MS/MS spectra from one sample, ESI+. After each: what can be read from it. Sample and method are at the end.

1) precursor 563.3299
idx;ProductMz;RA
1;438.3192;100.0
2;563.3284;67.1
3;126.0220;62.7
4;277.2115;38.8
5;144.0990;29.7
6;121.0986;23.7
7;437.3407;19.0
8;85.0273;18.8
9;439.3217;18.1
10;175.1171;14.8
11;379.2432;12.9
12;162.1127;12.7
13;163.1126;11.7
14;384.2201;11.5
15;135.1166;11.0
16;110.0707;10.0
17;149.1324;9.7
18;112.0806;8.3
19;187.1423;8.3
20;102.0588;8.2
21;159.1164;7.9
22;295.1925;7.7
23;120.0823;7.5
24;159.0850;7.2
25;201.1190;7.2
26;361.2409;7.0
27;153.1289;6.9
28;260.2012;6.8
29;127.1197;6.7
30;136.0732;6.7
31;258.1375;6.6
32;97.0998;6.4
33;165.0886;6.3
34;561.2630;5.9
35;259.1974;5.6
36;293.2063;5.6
Ion formula probably C27H51N2O8S+. It comes off at 5.1 min.
Assigned peaks: 563.3284 = C27H51N2O8S+ precursor; 384.2201 = C20H34NO4S+; 361.2409 = C19H37O4S+; 295.1925 = C14H31O4S+; 277.2115 = C13H29N2O4+; 187.1423 = C9H19N2O2+; 163.1126 = C11H15O+; 162.1127 = C7H16NO3+; 159.1164 = C12H15+; 149.1324 = C11H17+; 135.1166 = C10H15+; 126.0220 = C2H8NO3S+; 120.0823 = C5H14NS+; 97.0998 = C7H13+; 85.0273 = C4H5O2+
Chance of each structure for C27H50N2O8S [M+H]+: C[N+](C)(C)CC(CC(=O)[O-])OC(=O)CCCCCCCC=CCCCCCCCC(=O)NCCS(=O)(=O)O (in silico) 0.22; none of these 0.78

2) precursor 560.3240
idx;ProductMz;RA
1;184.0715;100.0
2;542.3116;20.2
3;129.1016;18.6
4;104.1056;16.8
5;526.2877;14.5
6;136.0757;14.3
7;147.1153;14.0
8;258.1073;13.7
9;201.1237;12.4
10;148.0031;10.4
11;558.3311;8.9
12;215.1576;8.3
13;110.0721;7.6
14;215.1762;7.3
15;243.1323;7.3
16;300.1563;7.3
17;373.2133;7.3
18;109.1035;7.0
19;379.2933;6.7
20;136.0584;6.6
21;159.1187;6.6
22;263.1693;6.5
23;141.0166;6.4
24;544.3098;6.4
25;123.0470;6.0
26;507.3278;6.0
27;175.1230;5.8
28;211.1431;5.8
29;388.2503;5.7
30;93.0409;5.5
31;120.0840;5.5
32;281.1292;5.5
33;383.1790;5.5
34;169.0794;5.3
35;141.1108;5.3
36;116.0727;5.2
Ion formula probably C26H52NNaO8P+. Another ion of the same compound would help confirm this. It comes off at 5.6 min.
Assigned peaks: 136.0757 = C8H10NO+; 136.0584 = C4H10NO4+; 104.1056 = C5H14NO+

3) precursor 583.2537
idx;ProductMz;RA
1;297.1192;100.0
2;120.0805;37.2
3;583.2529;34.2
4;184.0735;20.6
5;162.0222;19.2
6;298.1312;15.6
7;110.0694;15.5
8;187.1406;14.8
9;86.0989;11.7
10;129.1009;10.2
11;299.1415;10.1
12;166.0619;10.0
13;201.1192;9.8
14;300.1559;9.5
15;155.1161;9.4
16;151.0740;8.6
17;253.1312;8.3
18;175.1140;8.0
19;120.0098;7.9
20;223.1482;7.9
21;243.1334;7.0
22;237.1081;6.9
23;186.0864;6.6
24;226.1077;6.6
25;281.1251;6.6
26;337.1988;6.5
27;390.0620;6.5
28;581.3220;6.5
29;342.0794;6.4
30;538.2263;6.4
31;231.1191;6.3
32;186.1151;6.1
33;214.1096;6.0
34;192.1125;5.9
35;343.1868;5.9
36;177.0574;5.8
Ion C33H35N4O6+, likely [M+H]+ of C33H34N4O6; structure open. This scan alone may not settle the call. It comes off at 5.5 min.
Assigned peaks: 583.2529 = C33H35N4O6+ precursor; 538.2263 = C32H32N3O5+ (CH3NO lost); 299.1415 = C22H19O+; 298.1312 = C20H16N3+; 253.1312 = C16H17N2O+; 243.1334 = C11H19N2O4+; 237.1081 = C8H17N2O6+; 226.1077 = C11H16NO4+; 223.1482 = C17H19+; 192.1125 = C10H14N3O+; 186.0864 = C7H12N3O3+; 155.1161 = C8H15N2O+; 151.0740 = C9H11O2+; 129.1009 = C6H13N2O+; 120.0805 = C8H10N+; 110.0694 = C5H8N3+

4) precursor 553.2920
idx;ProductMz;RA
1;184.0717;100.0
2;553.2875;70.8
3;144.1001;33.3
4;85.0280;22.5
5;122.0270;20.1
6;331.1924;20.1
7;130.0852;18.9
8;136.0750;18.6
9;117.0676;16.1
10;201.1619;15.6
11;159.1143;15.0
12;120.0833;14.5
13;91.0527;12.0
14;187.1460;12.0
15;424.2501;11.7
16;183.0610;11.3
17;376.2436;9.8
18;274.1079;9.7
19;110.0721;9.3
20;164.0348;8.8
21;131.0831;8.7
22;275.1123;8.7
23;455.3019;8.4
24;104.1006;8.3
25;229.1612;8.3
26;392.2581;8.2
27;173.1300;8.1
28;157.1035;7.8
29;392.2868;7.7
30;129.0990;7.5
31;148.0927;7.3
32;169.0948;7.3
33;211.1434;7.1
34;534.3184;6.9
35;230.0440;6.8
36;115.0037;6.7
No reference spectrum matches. Formula candidates: C28H45N2O7S+, score 0.08. Mass differences fit C5H7NO3 to 424.2501. It comes off at 5.4 min.

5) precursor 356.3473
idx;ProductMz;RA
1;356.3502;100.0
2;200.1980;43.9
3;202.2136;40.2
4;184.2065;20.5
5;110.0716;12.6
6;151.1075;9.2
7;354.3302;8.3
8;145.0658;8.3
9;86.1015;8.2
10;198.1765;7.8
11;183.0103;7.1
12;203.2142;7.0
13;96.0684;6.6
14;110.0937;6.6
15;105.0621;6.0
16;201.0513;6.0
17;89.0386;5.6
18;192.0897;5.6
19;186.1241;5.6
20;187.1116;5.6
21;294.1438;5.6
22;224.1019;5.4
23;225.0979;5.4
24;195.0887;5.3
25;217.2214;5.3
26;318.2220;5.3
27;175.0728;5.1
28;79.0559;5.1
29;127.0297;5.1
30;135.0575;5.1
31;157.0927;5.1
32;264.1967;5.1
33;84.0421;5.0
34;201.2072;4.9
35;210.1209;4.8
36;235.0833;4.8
Ion formula probably C22H46NO2+. This scan alone may not settle the call. It comes off at 5.1 min.

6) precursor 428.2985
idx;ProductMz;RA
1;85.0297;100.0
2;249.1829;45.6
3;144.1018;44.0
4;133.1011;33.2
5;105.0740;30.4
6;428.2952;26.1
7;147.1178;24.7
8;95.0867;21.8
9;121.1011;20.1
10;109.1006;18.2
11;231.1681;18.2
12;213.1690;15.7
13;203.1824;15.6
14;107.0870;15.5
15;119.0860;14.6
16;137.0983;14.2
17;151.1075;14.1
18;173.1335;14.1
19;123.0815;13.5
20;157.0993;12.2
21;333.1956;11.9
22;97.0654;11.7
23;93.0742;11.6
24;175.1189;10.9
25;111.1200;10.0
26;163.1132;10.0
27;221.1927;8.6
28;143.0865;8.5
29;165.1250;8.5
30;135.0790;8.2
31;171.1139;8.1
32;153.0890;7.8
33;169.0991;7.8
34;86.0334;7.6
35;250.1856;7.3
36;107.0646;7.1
Tentatively the lipid CAR 16:2;O2 (C23H41NO6, [M+H]+). It comes off at 5.4 min.
Assigned peaks: 428.2952 = C23H42NO6+ precursor; 249.1829 = C16H25O2+; 173.1335 = C13H17+; 169.0991 = C13H13+; 165.1250 = C11H17O+; 157.0993 = C12H13+; 153.0890 = C9H13O2+; 147.1178 = C11H15+; 144.1018 = C7H14NO2+; 143.0865 = C11H11+; 135.0790 = C9H11O+; 133.1011 = C10H13+; 123.0815 = C8H11O+; 121.1011 = C9H13+; 119.0860 = C9H11+; 109.1006 = C8H13+; 97.0654 = C6H9O+; 95.0867 = C7H11+; 85.0297 = C4H5O2+

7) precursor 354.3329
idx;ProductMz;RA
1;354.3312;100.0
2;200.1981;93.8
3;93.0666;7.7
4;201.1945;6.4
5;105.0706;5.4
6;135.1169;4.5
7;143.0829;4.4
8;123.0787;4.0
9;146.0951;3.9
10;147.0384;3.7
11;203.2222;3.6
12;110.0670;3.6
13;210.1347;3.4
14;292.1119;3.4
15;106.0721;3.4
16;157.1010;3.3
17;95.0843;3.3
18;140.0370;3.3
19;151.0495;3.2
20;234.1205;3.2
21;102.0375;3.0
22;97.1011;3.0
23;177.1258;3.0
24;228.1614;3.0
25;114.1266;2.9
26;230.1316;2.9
Composition C22H44NO2+; not identified further. This scan alone may not settle the call. It comes off at 5.2 min.
Assigned peaks: 354.3312 = C22H44NO2+ precursor; 200.1981 = C12H26NO+; 135.1169 = C10H15+; 123.0787 = C8H11O+; 105.0706 = C8H9+

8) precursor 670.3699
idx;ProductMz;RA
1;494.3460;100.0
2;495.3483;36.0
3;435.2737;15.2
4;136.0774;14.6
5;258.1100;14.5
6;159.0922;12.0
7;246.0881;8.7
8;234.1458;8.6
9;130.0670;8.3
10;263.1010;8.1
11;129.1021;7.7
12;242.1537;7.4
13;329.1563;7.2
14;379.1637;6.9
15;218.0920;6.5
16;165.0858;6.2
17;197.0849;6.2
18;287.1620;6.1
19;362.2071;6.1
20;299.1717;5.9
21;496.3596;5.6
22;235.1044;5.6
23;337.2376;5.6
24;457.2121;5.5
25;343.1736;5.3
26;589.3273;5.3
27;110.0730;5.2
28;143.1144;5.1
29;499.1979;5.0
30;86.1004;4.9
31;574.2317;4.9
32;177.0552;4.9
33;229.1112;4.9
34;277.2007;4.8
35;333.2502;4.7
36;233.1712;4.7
Ion formula probably C34H56NO12+. This scan alone may not settle the call. It comes off at 5.4 min.
Assigned peaks: 496.3596 = C28H50NO6+; 494.3460 = C28H48NO6+; 435.2737 = C25H39O6+; 343.1736 = C17H27O7+; 337.2376 = C20H33O4+; 329.1563 = C16H25O7+; 287.1620 = C18H23O3+; 277.2007 = C14H29O5+; 258.1100 = C15H16NO3+; 242.1537 = C16H20NO+; 177.0552 = C10H9O3+
Chance of each structure for C34H55NO12 [M+H]+: C[N+](C)(C)CC(CC(=O)[O-])OC(=O)CCCCCCCCCCCCCCc1cc(O)cc(OC2OC(C(=O)O)C(O)C(O)C2O)c1 (in silico) 0.12; none of these 0.88

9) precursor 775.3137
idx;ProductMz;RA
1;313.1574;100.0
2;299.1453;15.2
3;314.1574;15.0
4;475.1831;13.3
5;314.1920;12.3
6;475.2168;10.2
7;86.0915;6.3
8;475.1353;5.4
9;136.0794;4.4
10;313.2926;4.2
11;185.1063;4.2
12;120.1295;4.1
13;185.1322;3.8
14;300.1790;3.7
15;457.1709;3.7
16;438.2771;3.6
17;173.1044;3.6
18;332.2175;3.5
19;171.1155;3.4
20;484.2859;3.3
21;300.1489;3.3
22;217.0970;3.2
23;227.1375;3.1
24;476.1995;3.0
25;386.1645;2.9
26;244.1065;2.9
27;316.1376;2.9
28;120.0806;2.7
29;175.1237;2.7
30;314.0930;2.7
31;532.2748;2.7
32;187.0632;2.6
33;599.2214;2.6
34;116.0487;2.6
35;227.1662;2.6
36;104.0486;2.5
Ion C40H47N4O12+, likely [M+H]+ of C40H46N4O12; structure open. Class: Tetrapyrroles and derivatives. This scan alone may not settle the call. It comes off at 5.7 min.
Assigned peaks: 185.1063 = C12H13N2+

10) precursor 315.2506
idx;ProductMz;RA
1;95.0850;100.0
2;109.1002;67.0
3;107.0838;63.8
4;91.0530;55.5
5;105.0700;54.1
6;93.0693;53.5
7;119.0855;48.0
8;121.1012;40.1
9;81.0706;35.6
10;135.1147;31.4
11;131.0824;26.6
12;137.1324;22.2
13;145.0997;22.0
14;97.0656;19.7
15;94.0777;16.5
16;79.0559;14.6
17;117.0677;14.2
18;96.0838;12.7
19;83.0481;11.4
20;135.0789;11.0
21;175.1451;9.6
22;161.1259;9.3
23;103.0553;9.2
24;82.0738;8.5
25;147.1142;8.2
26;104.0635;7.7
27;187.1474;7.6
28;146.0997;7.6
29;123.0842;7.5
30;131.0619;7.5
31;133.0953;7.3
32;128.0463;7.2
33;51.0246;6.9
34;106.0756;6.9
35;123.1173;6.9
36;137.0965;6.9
Ion C18H35O4+, likely [M+H]+ of C18H34O4; structure open. It comes off at 5.8 min.
Assigned peaks: 145.0997 = C11H13+; 137.1324 = C10H17+; 137.0965 = C9H13O+; 135.1147 = C10H15+; 135.0789 = C9H11O+; 123.1173 = C9H15+; 121.1012 = C9H13+; 119.0855 = C9H11+; 109.1002 = C8H13+; 107.0838 = C8H11+; 105.0700 = C8H9+; 103.0553 = C8H7+; 97.0656 = C6H9O+; 95.0850 = C7H11+; 93.0693 = C7H9+; 91.0530 = C7H7+; 83.0481 = C5H7O+; 81.0706 = C6H9+

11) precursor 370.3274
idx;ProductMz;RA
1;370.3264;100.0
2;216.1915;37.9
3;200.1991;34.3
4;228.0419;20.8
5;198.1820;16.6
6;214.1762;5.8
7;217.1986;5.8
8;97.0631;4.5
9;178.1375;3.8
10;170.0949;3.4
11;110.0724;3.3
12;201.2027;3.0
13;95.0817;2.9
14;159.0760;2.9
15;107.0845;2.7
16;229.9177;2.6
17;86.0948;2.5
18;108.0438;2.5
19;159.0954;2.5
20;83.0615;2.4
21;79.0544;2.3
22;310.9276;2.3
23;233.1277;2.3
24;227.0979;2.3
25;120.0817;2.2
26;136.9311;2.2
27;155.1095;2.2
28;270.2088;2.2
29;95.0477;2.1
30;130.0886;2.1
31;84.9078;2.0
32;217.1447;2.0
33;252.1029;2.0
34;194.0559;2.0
Ion formula probably C22H44NO3+. This scan alone may not settle the call. It comes off at 5.1 min.

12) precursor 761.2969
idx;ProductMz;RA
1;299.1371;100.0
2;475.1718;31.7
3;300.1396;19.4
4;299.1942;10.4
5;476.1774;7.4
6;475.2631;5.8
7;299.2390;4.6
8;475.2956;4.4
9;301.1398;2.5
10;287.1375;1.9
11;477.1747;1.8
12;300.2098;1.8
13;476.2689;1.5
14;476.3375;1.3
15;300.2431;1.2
[M+H]+ of C39H44N4O12; a weak lead is Bilirubin glucuronide, C=CC1=C(C)C(=Cc2[nH]c(Cc3[nH]c(C=C4NC(=O)C(C)=C4C=C)c(C)c3CCC(=O)O)c(CCC(=O)OC3OC(C(=O)O)C(O)C(O)C3O)c2C)NC1=O or something close to it. Class: Tetrapyrroles and derivatives. It comes off at 5.7 min.
Assigned peaks: 299.1371 = C17H19N2O3+
Chance of each structure for C39H44N4O12 [M+H]+: Bilirubin glucuronide, C=CC1=C(C)C(=Cc2[nH]c(Cc3[nH]c(C=C4NC(=O)C(C)=C4C=C)c(C)c3CCC(=O)O)c(CCC(=O)OC3OC(C(=O)O)C(O)C(O)C3O)c2C)NC1=O 0.23; mono(glucosyluronic acid)bilirubin, C=CC1=C(C)C(=Cc2[nH]c(Cc3[nH]c(C=C4NC(=O)C(C)=C4C=C)c(C)c3CCC(=O)OC3OC(C(=O)O)C(O)C(O)C3O)c(CCC(=O)O)c2C)NC1=O 0.21; C=CC1=C(C)C(=Cc2[nH]c(Cc3[nH]c(C=C4NC(=O)C(C)=C4C=C)c(C)c3CCC(=O)O)c(CCC(=O)OC3C(O)C(O)OC(C(=O)O)C3O)c2C)NC1=O 0.03; C=CC1=C(C)C(=Cc2[nH]c(Cc3[nH]c(C=C4NC(=O)C(C)=C4C=C)c(C)c3CCC(=O)O)c(CCC(=O)OC3C(O)OC(C(=O)O)C(O)C3O)c2C)NC1=O 0.03; none of these 0.50

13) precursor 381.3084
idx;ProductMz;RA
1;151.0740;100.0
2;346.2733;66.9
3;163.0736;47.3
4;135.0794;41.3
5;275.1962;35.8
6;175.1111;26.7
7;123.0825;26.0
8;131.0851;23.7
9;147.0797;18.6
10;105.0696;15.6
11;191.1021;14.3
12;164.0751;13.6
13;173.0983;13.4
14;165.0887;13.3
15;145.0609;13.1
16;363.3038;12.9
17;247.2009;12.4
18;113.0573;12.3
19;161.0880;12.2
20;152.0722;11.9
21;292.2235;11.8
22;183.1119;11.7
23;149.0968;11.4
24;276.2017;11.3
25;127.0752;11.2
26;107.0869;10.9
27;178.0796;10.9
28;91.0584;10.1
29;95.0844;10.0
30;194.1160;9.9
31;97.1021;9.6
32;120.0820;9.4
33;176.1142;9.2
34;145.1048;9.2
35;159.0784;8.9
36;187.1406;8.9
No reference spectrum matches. Formula candidates: C22H41N2O3+, score 0.30. Mass differences fit H2O + NH3 to 346.2733. By mass alone: 131.0851 C10H11+, 105.0696 C8H9+, 97.1021 C7H13+. It comes off at 5.6 min.

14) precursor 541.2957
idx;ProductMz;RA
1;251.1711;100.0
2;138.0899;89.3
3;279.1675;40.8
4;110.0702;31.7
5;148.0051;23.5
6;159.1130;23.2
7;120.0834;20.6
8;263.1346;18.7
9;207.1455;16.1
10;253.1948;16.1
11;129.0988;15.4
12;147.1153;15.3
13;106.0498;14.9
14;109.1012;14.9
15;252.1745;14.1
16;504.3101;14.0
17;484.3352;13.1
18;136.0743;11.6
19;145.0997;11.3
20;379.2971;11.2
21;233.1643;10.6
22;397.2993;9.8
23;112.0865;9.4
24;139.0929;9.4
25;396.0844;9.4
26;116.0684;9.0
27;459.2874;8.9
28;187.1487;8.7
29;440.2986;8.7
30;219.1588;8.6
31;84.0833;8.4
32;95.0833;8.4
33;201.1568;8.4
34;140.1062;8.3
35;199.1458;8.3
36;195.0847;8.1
Ion formula probably C29H41N4O6+. This scan alone may not settle the call. It comes off at 5.1 min.
Assigned peaks: 263.1346 = C9H19N4O5+; 253.1948 = C19H25+; 251.1711 = C9H23N4O4+; 233.1643 = C14H21N2O+; 201.1568 = C10H21N2O2+; 199.1458 = C15H19+; 195.0847 = C7H15O6+; 187.1487 = C14H19+; 159.1130 = C7H15N2O2+; 147.1153 = C11H15+; 145.0997 = C11H13+; 140.1062 = C8H14NO+; 138.0899 = C8H12NO+; 136.0743 = C8H10NO+; 112.0865 = C5H10N3+; 110.0702 = C5H8N3+; 109.1012 = C8H13+; 106.0498 = C3H8NO3+

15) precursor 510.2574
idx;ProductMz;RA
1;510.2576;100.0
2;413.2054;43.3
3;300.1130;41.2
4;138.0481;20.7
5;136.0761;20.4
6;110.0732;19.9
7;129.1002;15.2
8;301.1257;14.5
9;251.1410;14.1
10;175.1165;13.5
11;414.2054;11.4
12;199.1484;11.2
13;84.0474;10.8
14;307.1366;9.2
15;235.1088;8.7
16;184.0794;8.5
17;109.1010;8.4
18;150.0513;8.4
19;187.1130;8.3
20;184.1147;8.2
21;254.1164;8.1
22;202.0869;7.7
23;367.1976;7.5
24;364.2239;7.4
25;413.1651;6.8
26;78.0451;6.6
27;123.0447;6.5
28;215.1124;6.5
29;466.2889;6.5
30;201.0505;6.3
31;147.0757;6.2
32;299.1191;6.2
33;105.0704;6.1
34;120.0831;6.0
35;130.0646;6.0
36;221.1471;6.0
Ion formula probably C26H37N3NaO6+. Another ion of the same compound would help confirm this. It comes off at 5.7 min.
Assigned peaks: 510.2576 = C26H37N3NaO6+ precursor; 300.1130 = C10H19N3NaO6+; 299.1191 = C11H20N2NaO6+; 221.1471 = C9H21N2O4+; 202.0869 = C12H12NO2+; 199.1484 = C15H19+; 184.0794 = C5H14NO6+; 147.0757 = C5H11N2O3+; 136.0761 = C8H10NO+; 130.0646 = C9H8N+; 129.1002 = C6H13N2O+; 123.0447 = C7H7O2+; 109.1010 = C8H13+; 105.0704 = C8H9+

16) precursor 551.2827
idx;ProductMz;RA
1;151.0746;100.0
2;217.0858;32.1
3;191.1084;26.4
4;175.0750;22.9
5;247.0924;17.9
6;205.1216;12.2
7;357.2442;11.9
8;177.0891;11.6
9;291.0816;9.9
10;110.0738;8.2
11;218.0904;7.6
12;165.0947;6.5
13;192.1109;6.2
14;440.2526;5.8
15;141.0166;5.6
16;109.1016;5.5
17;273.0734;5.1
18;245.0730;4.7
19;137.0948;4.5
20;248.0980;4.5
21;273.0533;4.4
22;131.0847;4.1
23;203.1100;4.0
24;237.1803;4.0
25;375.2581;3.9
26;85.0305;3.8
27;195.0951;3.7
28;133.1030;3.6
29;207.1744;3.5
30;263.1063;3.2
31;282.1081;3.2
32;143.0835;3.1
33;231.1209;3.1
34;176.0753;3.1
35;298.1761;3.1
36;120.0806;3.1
Ion formula probably C29H43O10+. This scan alone may not settle the call. It comes off at 5.7 min.
Assigned peaks: 357.2442 = C23H33O3+; 273.0734 = C15H13O5+; 217.0858 = C13H13O3+; 205.1216 = C13H17O2+; 177.0891 = C11H13O2+; 175.0750 = C11H11O2+; 151.0746 = C9H11O2+; 141.0166 = C6H5O4+; 137.0948 = C9H13O+; 131.0847 = C10H11+; 109.1016 = C8H13+

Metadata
Organism: Mus musculus
Acquired on: maXis
Study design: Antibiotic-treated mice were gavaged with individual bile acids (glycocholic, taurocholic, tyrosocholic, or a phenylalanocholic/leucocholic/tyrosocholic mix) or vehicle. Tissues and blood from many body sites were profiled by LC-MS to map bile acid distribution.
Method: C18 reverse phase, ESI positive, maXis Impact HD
Health: healthy
Treatment: gavage of Glycocholic acid
Extract: methanol-water (7:3)
Material: ileum
Background: antibiotic treated (ampicillin, vancomycin, neomycin, metronidazole)
Dataset: Antibiotic Mice All Tissue
Keywords: Antibiotics, Bile Acids, Mice tissue
